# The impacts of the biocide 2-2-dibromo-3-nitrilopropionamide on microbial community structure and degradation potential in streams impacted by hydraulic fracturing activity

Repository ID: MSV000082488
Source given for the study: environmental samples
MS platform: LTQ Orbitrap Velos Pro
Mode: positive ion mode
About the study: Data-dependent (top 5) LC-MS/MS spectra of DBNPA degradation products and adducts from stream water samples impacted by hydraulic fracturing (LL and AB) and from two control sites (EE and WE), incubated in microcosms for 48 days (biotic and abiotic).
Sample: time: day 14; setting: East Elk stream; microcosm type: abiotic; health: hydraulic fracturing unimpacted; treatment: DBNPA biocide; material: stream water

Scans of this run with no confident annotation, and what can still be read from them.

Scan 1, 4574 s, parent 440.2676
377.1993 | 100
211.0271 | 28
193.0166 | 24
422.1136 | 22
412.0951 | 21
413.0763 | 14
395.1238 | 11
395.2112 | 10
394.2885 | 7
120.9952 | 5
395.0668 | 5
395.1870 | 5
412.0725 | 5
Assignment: No confident match or formula.

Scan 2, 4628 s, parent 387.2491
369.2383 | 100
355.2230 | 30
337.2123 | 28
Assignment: Not annotated.

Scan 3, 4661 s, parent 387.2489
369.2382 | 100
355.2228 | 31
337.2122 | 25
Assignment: No confident match or formula.

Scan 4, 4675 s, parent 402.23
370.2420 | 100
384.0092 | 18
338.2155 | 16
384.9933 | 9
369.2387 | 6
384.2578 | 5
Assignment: No annotation.

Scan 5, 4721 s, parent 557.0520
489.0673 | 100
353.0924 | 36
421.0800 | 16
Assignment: Not annotated.

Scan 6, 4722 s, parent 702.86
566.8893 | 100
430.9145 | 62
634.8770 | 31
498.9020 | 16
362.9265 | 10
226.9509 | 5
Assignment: Likely salt cluster ion: C10H10O20Na11+. Estimated probability 0.66.

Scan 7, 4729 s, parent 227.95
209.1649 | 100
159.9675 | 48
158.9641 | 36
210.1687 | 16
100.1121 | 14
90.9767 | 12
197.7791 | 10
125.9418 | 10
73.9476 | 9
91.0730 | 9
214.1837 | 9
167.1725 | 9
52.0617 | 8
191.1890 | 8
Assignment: Likely inorganic or metal-containing ion. This scan alone may not settle the call. Estimated probability 0.76.

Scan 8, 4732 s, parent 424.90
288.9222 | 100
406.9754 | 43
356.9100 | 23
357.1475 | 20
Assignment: Likely inorganic or metal-containing ion. Estimated probability 0.80.
